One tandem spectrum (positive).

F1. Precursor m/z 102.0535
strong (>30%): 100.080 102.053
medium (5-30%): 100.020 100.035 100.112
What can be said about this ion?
Tentative composition C4H8NO2+. May be an in-source fragment. The spectrum may be mixed. RT 920 s. Energy setting: 5.7.

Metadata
Species: Homo sapiens
MS platform: Agilent 6550 QTOF
Material: follicular fluid
Method: HILIC positive mode
Clinical group: unexplained infertility
This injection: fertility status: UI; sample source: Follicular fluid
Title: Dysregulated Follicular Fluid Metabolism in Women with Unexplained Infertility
